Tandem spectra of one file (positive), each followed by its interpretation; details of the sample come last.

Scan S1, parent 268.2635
strong (>30%): 57.0704 [C4H9+] 69.0702 [C5H9+] 83.0857 [C6H11+] 226.2529 [C15H32N+] 268.2636 [precursor]
medium (5-30%): 55.0547 [C4H7+] 60.0448 [C2H6NO+] 71.0858 [C5H11+] 85.1014 [C6H13+] 97.1012 [C7H13+] 111.1170 [C8H15+] 125.1328 [C9H17+] 139.1486 [C10H19+]
weak (<5%): 113.9637
Interpretation: Likely formula C17H33NO ([M+H]+, ion C17H34NO+). RT 367 s.
Ranked candidates for C17H33NO [M+H]+: N-[(E)-pentadec-2-enyl]acetamide, CCCCCCCCCCCCC=CCNC(C)=O (26%) | none of these (74%)

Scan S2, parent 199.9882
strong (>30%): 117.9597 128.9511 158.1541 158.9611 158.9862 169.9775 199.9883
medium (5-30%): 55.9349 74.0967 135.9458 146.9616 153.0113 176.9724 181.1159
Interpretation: Likely inorganic or metal-containing ion. RT 367 s.

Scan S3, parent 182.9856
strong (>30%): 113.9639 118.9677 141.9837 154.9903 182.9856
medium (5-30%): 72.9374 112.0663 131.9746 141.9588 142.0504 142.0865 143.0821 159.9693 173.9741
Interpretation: Likely inorganic or metal-containing ion. RT 368 s.

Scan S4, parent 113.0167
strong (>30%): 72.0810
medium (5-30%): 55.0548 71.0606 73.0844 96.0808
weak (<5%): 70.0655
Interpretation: Unknown. RT 368 s.

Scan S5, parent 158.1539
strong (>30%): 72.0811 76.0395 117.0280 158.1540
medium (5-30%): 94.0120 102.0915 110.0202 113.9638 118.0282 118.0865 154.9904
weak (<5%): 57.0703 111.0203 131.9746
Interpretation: Likely formula C9H19NO ([M+H]+, ion C9H20NO+). Much of the strong signal is not assigned to this ion. RT 369 s.

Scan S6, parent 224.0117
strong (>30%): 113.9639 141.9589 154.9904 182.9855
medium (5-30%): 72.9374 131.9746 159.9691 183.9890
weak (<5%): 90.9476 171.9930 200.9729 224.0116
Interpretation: Likely inorganic or metal-containing ion. RT 370 s.

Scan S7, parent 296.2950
strong (>30%): 57.0704 [C4H9+] 69.0702 [C5H9+] 83.0857 [C6H11+] 97.1014 [C7H13+] 195.1386 254.2847 [C17H36N+] 255.1593 296.2950 [precursor]
medium (5-30%): 60.0448 [C2H6NO+] 71.0858 [C5H11+] 85.1013 [C6H13+] 109.1015 [C8H13+] 111.1170 [C8H15+] 196.1420
Interpretation: Ion formula probably C19H38NO+. RT 372 s.

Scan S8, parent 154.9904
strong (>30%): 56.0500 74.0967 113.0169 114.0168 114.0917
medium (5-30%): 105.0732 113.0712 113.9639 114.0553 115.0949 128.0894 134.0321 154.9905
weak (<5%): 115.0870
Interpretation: Unassigned. RT 373 s.

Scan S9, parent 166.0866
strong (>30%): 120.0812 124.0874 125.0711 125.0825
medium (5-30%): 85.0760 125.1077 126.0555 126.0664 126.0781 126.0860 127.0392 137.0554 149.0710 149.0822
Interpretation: Likely formula C9H11NO2 ([M+H]+, ion C9H12NO2+). RT 373 s.

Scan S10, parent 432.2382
strong (>30%): 105.0701 [C8H9+] 119.0858 [C9H11+] 121.0651 [C8H9O+]
medium (5-30%): 69.0339 [C4H5O+] 106.0733 135.0809 [C9H11O+]
weak (<5%): 60.0082 87.0633 91.1126 97.0649 99.0442 [C5H7O2+] 111.0443 201.0296 212.9504
Interpretation: Ion formula probably C24H34NO6+. RT 374 s.

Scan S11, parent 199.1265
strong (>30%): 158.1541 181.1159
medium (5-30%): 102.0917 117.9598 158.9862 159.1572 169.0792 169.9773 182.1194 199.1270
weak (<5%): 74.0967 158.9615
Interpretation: Neutral losses: H2O to 181.1159. RT 376 s.

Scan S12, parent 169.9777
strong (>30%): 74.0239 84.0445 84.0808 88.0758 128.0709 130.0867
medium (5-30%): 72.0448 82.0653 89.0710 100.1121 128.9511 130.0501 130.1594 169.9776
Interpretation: Not annotated. RT 377 s.

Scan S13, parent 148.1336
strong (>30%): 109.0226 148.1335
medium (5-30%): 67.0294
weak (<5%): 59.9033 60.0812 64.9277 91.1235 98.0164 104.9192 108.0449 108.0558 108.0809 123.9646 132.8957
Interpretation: Unassigned. RT 381 s.

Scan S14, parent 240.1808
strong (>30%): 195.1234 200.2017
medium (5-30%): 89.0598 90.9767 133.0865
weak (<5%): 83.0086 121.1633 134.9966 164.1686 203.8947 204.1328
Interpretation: Ion formula probably C10H26NO5+. This spectrum alone may not be enough to confirm it. Much of the strong signal is not assigned to this ion. RT 383 s.

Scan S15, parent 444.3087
strong (>30%): 57.0704 [C4H9+] 199.0737 [C6H16O5P+] 299.1619 [C12H28O6P+] 399.2507 [C18H40O7P+]
medium (5-30%): 55.0548 [C4H7+] 83.0857 [C6H11+] 98.9842 [H4O4P+] 101.0962 [C6H13O+] 142.1230 143.0108 [C2H8O5P+] 200.0773 300.1654 400.2546
weak (<5%): 59.0496 [C3H7O+]
Interpretation: Likely formula C20H43O7P ([M+NH4]+, ion C20H47NO7P+). RT 386 s.

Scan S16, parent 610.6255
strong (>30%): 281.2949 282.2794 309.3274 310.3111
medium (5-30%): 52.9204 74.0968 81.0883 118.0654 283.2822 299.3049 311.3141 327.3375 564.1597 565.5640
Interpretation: Candidate ion formulas, none certain: C38H80N3O2+ (66% of fragment height). Top candidate: [M+H]+ of C38H79N3O2. Under C38H80N3O2+: peaks explained: 327.3375 C20H43N2O+, 310.3111 C20H40NO+, 309.3274 C20H41N2+, 282.2794 C18H36NO+, 281.2949 C18H37N2+, 118.0654 C8H8N+, 74.0968 C4H12N+. RT 390 s.

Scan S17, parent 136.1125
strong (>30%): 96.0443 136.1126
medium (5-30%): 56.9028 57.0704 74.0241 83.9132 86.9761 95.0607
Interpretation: Ion formula probably C9H14N+. A better scan would help confirm this. RT 391 s.

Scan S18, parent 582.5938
strong (>30%): 281.2955 [C18H37N2+] 282.2793 [C18H36NO+]
medium (5-30%): 283.2822 299.3057 [C18H39N2O+] 537.5385 [C34H69N2O2+]
weak (<5%): 229.1991 346.9975 416.4620
Interpretation: [M+NH4]+ of C36H72N2O2; a weak lead is N-[2-(hexadecanoylamino)ethyl]octadecanamide, CCCCCCCCCCCCCCCCCC(=O)NCCNC(=O)CCCCCCCCCCCCCCC or something close to it. RT 396 s.
Ranked candidates for C36H72N2O2 [M+NH4]+: N-[2-(hexadecanoylamino)ethyl]octadecanamide, CCCCCCCCCCCCCCCCCC(=O)NCCNC(=O)CCCCCCCCCCCCCCC (64%) | none of these (36%)

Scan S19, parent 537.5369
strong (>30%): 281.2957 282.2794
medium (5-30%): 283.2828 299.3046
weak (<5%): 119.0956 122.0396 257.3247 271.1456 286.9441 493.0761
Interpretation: Candidate ion formulas, none certain: C34H69N2O2+ (43% of fragment height). RT 399 s.

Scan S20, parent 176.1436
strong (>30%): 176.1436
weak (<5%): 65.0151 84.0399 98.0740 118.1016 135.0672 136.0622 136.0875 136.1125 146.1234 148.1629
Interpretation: Ion formula probably C12H18N+. RT 405 s.

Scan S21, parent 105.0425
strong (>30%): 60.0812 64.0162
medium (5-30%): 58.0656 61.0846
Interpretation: Ion formula probably C4H6N2Na+. A better scan would help confirm this. RT 408 s.

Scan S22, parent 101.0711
strong (>30%): 59.0608 [C2H7N2+] 60.0448 [C2H6NO+]
medium (5-30%): 60.0812 61.0401 74.0967
weak (<5%): 101.0711 [precursor]
Interpretation: Ion formula probably C4H9N2O+. RT 409 s.

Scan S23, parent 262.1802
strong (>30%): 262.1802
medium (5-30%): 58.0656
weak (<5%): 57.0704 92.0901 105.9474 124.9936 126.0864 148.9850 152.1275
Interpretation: The ion is C16H24NO2+. RT 410 s.

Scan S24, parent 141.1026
strong (>30%): 59.0609 [C2H7N2+] 101.0711 [C4H9N2O+]
medium (5-30%): 60.0449 [C2H6NO+] 83.0605 [C4H7N2+] 83.0857 [C6H11+] 100.1122
Interpretation: Likely formula C7H12N2O ([M+H]+, ion C7H13N2O+). RT 411 s.

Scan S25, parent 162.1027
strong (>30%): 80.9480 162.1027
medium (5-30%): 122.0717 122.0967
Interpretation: The ion is C9H12N3+. A better scan would help confirm this. Much of the strong signal is not assigned to this ion. RT 413 s.

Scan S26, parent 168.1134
strong (>30%): 127.0870 [C6H11N2O+] 128.0709
medium (5-30%): 59.0608 [C2H7N2+] 82.0653 [C5H8N+] 85.0398 [C3H5N2O+] 86.0602 [C4H8NO+] 87.0553 [C3H7N2O+] 109.0764 [C6H9N2+] 128.0823 [C5H10N3O+] 128.1074 [C7H14NO+] 168.1133 [precursor]
weak (<5%): 99.0921 [C5H11N2+] 126.1031 [C6H12N3+] 127.0390
Interpretation: Ion formula probably C8H14N3O+. RT 413 s.

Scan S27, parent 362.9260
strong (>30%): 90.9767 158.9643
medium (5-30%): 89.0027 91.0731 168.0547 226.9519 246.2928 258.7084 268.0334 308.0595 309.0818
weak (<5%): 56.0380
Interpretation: Likely salt cluster ion: C5H5O10Na6+. RT 414 s.

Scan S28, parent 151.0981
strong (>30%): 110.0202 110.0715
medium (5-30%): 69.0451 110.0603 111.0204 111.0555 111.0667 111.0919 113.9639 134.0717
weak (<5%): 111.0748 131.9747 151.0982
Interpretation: Ion formula probably C7H11N4+. Much of the strong signal is not assigned to this ion. RT 414 s.

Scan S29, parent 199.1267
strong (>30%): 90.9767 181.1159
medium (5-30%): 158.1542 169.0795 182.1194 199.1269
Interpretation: Neutral losses: H2O to 181.1159. RT 414 s.

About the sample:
Sample origin: Staphylococcus aureus
Mass spectrometer: Q Exactive
Preparation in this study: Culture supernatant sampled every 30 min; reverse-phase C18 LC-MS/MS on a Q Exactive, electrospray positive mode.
Time: 120 min
Material: culture supernatant
Medium: cation-adjusted Mueller-Hinton broth
Strain: USA300
Method: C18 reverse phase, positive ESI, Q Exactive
Data set: U01 Staphylococcus Aureus USA300 Orbitrap Tandem MS
Keywords: RPMI, CA-MHB, Exometabolomics
